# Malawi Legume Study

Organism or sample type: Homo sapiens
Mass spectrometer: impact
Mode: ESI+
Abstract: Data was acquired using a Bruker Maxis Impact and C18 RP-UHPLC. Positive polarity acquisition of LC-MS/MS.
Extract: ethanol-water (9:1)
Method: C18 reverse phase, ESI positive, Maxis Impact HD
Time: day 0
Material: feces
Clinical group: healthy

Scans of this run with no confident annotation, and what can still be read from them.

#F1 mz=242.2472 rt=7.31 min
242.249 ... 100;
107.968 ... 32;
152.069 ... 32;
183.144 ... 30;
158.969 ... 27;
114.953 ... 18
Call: Tentative composition C15H32NO+. This scan alone may not settle the call.

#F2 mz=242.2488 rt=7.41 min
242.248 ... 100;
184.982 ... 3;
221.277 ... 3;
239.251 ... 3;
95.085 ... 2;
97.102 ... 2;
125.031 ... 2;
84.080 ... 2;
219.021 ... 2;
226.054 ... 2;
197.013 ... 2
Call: Tentative composition C15H32NO+. This scan alone may not settle the call.

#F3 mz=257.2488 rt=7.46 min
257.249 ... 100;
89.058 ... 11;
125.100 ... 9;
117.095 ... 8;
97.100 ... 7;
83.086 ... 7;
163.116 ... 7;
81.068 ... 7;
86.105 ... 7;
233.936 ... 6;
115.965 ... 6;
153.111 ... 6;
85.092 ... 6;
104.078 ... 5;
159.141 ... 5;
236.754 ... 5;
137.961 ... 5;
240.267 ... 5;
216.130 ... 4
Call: Composition C16H33O2+; not identified further. This scan alone may not settle the call.

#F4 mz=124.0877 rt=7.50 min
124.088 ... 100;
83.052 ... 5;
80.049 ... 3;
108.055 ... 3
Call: C6H10N3+; most likely C6H9N3 as [M+H]+. No structure assigned. Confidence 0.88.
Fragment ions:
- m/z 80.049 C5H6N+ (CH4N2 lost)
- m/z 108.055 C5H6N3+ (CH4 lost)
- m/z 124.088 C6H10N3+ precursor
Possible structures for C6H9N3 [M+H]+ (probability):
- 0.07 1-prop-2-enyl-2H-triazine, C=CCN1C=CC=NN1
- 0.04 N-cyclopropyl-1H-pyrazol-5-amine, c1cc(NC2CC2)[nH]n1
- 0.89 none of these

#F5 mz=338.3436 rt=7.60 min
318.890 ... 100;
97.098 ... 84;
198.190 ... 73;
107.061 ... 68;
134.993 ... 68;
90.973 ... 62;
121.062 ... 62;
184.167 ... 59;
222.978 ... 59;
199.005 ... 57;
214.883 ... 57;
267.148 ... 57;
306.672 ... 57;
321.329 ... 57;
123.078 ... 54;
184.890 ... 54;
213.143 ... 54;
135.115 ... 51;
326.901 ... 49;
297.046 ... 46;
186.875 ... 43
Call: Tentative composition C22H44NO+. This scan alone may not settle the call.

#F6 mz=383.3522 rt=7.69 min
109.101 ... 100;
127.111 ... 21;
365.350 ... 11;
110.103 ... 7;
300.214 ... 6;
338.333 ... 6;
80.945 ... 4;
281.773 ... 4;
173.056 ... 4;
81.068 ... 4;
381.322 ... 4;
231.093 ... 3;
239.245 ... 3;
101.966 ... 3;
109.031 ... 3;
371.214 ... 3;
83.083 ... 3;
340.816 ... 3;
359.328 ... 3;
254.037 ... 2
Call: Composition C24H47O3+; not identified further. This scan alone may not settle the call. Confidence 0.96.
Fragment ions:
- m/z 109.101 C8H13+
- m/z 127.111 C8H15O+

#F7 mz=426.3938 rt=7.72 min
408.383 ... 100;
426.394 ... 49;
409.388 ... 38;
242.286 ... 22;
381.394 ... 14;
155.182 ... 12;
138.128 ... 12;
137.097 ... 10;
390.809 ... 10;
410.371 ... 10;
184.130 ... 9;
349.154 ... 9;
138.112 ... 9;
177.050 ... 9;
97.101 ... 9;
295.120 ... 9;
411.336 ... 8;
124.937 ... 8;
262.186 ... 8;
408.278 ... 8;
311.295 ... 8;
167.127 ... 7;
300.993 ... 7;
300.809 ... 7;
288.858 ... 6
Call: Tentative composition C26H52NO3+. Confidence 0.83.
Fragment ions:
- m/z 97.101 C7H13+
- m/z 137.097 C9H13O+
- m/z 138.128 C9H16N+
- m/z 242.286 C16H36N+
- m/z 311.295 C20H39O2+
- m/z 408.383 C26H50NO2+ (H2O lost)
- m/z 426.394 C26H52NO3+ precursor

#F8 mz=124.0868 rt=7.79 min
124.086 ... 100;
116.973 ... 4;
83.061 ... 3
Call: Tentative composition C6H10N3+. This scan alone may not settle the call.

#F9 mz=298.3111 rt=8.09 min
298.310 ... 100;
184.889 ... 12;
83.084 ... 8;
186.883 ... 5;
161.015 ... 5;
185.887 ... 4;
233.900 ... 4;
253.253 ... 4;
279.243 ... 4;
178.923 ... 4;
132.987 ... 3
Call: Tentative composition C19H40NO+.

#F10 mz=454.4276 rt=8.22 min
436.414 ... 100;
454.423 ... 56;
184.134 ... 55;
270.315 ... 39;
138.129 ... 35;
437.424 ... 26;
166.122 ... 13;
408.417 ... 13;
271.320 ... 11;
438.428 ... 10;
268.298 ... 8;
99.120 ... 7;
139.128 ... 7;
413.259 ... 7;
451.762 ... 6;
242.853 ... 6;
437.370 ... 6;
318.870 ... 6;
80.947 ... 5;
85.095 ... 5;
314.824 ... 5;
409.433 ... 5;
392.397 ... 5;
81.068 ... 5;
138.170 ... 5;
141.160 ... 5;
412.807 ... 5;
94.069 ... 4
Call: [M+H]+ of C28H55NO3; a weak lead is 10-(octadecylamino)-10-oxodecanoic acid, CCCCCCCCCCCCCCCCCCNC(=O)CCCCCCCCC(=O)O or something close to it. Likely class: Fatty Acyls. Confidence 0.63.
Fragment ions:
- m/z 138.129 C9H16N+
- m/z 166.122 C10H16NO+
- m/z 184.134 C10H18NO2+
- m/z 268.298 C18H38N+
- m/z 270.315 C18H40N+
- m/z 408.417 C27H54NO+ (CH2O2 lost)
- m/z 436.414 C28H54NO2+ (H2O lost)
- m/z 454.423 C28H56NO3+ precursor
Possible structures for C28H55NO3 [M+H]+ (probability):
- 0.63 10-(octadecylamino)-10-oxodecanoic acid, CCCCCCCCCCCCCCCCCCNC(=O)CCCCCCCCC(=O)O
- 0.37 none of these

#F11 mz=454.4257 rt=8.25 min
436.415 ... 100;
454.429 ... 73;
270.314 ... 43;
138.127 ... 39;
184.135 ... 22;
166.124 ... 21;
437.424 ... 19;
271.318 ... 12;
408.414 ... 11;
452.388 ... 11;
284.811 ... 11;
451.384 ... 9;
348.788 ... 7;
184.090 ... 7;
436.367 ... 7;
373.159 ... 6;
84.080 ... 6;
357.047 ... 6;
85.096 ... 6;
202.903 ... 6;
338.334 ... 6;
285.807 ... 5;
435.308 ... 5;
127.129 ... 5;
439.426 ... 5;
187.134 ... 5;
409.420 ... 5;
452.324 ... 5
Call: Composition C28H56NO3+; not identified further. This scan alone may not settle the call. Confidence 0.94.
Fragment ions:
- m/z 84.080 C5H10N+
- m/z 138.127 C9H16N+
- m/z 166.124 C10H16NO+
- m/z 184.135 C10H18NO2+
- m/z 187.134 C10H19O3+
- m/z 270.314 C18H40N+
- m/z 436.415 C28H54NO2+ (H2O lost)
- m/z 454.429 C28H56NO3+ precursor
Possible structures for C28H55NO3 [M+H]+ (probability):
- 0.12 10-(octadecylamino)-10-oxodecanoic acid, CCCCCCCCCCCCCCCCCCNC(=O)CCCCCCCCC(=O)O
- 0.88 none of these

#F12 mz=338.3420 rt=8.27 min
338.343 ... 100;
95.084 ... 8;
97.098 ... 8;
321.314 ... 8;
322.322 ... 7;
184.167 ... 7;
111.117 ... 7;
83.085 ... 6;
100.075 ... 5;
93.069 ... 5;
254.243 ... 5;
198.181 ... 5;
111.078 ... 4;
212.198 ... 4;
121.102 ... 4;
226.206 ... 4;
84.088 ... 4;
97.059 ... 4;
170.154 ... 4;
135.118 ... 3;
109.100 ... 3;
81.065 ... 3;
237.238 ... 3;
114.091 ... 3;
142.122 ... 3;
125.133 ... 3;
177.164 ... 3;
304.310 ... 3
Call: Composition C22H44NO+; not identified further.

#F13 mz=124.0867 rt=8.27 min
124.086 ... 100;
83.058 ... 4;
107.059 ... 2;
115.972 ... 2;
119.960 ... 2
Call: Composition C6H10N3+; not identified further.

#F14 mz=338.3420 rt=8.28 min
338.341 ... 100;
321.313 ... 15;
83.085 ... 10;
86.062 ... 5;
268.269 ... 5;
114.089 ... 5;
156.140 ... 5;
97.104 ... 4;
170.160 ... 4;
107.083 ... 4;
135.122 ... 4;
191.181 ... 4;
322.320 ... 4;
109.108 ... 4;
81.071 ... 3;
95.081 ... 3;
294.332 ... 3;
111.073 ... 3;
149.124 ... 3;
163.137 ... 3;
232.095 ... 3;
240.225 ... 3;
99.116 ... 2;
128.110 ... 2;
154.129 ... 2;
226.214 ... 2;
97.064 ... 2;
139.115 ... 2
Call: A weak lead: FA 22:1 amide, C22H43NO, [M+H]+.

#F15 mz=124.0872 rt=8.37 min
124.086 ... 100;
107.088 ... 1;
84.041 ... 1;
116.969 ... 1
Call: Tentative composition C6H10N3+.

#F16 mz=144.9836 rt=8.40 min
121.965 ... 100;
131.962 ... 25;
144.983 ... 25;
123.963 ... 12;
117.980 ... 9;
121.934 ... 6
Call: Tentative composition C5H2N2NaS+. This scan alone may not settle the call. Much of the strong signal is not assigned to this ion.

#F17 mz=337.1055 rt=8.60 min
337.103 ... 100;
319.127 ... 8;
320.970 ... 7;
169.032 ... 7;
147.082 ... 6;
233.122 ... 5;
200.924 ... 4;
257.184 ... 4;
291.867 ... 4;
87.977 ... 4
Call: Tentative composition C18H18NaO5+. This scan alone may not settle the call.

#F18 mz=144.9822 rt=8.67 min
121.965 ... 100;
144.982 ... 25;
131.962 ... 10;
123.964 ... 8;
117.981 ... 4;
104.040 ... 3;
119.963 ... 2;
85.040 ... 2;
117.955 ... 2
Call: Reads as inorganic or metal-containing ion. Confidence 0.80.

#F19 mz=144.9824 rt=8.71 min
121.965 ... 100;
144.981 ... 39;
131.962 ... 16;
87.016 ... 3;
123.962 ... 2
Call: Reads as inorganic or metal-containing ion. Confidence 0.80.
